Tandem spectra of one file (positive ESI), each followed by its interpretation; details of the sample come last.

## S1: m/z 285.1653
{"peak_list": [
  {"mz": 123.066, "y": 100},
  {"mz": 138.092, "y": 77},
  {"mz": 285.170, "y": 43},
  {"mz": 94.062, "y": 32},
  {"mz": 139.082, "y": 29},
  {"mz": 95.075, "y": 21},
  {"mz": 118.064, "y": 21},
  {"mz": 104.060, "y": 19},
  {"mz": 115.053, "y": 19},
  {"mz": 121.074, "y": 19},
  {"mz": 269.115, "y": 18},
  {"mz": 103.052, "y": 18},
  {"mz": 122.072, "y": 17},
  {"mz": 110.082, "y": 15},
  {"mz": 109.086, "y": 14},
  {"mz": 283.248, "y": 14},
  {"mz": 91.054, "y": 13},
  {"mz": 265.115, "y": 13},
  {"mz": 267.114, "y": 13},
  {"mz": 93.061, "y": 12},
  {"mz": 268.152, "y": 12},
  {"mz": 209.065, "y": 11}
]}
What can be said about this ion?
By mass alone: 138.092 C8H12NO+, 91.054 C7H7+. It comes off at 10.2 min.

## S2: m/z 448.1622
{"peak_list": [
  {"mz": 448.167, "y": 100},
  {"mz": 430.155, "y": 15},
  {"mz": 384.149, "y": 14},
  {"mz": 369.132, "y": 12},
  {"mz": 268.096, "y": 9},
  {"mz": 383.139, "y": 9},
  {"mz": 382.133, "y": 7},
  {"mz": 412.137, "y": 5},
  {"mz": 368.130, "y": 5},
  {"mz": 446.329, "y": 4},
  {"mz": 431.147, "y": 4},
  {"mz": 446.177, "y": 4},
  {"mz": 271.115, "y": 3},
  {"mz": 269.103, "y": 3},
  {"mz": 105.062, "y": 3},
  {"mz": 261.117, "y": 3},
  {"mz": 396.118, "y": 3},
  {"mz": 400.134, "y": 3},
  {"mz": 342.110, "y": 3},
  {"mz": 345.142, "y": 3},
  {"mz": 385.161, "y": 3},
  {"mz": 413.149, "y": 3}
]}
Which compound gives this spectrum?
Precursor loses 2 H2O to 412.137, C6H12O6 to 268.096. It comes off at 10.2 min.

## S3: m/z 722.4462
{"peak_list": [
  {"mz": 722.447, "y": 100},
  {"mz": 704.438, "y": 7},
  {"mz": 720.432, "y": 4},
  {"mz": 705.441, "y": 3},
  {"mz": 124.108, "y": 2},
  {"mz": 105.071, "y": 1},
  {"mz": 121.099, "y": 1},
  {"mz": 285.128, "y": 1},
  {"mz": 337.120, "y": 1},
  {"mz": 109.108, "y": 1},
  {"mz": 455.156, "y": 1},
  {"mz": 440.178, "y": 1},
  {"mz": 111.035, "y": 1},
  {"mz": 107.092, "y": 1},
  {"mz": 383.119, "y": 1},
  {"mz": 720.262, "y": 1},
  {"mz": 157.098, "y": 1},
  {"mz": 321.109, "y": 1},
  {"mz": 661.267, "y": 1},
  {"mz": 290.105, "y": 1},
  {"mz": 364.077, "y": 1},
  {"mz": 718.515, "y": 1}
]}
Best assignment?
Unassigned. It comes off at 10.3 min.

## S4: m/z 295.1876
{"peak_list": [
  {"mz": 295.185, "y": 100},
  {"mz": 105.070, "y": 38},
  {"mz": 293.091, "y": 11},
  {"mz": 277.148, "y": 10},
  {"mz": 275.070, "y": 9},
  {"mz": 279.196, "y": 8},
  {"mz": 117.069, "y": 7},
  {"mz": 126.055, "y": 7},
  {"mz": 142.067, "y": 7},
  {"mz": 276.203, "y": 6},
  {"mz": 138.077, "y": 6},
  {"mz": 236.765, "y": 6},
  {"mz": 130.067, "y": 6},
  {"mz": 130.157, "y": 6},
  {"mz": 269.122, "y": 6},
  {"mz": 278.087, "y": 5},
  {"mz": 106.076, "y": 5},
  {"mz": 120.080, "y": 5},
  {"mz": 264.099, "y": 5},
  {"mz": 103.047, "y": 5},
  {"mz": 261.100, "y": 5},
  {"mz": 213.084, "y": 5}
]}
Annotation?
By mass alone: 130.157 C8H20N+, 105.070 C8H9+. It comes off at 10.2 min.

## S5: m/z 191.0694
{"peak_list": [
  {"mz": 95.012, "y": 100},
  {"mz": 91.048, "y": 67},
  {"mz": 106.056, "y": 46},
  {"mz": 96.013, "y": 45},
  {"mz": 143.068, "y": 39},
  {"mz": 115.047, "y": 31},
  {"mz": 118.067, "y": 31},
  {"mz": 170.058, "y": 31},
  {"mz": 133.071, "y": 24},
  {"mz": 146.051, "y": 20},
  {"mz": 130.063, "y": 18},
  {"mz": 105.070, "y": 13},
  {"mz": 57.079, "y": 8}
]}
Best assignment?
Ion formula probably C9H12NaO3+. This ion alone may not settle the call. Much of the strong signal is not assigned to this ion. It comes off at 10.1 min.

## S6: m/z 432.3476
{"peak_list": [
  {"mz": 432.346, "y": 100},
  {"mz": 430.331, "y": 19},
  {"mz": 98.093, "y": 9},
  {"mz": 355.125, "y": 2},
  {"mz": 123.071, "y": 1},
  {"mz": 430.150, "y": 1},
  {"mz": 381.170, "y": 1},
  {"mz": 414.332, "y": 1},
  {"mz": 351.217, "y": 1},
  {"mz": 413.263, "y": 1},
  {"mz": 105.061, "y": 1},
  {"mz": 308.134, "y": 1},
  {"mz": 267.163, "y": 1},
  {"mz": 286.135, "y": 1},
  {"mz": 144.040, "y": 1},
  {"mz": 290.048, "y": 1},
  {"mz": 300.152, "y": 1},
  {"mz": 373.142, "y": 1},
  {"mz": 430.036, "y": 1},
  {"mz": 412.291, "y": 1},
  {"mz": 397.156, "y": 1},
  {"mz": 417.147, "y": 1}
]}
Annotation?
Ion formula probably C27H46NO3+. It comes off at 10.3 min.

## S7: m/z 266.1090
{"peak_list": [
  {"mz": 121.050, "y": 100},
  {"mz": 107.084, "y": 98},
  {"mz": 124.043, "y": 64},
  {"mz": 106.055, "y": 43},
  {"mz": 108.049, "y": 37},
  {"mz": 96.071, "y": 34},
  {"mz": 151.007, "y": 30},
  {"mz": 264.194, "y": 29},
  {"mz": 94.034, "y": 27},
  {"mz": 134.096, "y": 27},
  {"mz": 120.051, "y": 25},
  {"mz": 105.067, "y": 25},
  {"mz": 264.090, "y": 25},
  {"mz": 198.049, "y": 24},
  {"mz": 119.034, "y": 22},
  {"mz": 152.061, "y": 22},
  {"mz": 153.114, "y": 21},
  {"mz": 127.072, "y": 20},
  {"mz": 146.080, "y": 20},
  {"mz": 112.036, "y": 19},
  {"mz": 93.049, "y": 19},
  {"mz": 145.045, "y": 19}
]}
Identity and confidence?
Precursor loses C6H10O4 to 120.051. By mass alone: 146.080 C6H12NO3+. It comes off at 10.3 min.

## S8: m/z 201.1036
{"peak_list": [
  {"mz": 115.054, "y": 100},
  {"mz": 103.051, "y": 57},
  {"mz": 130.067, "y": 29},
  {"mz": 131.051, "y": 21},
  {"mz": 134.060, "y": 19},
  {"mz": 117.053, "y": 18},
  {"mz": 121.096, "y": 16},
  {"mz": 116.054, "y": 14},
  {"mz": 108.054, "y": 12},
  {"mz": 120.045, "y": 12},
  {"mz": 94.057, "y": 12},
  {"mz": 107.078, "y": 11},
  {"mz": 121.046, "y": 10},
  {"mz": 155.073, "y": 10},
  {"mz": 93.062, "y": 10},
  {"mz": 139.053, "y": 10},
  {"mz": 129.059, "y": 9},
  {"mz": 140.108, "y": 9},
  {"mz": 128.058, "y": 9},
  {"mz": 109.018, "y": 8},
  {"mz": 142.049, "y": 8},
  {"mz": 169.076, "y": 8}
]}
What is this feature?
Ion C12H13N2O+, likely [M+H]+ of C12H12N2O; structure open. Much of the strong signal is not assigned to this ion. It comes off at 10.0 min.

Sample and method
Source: Bacillus tequilensis
Instrument: micrOTOF-Q II
Preparation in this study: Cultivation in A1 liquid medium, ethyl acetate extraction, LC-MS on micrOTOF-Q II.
Medium: A1 liquid medium
Method: micrOTOF-Q II
Material: bacterial culture extract
Extract: ethyl acetate
Strain: BRB-191
Data set: Marine Bacteria from Sao / Brazil
Tags: Marine, Bacteria
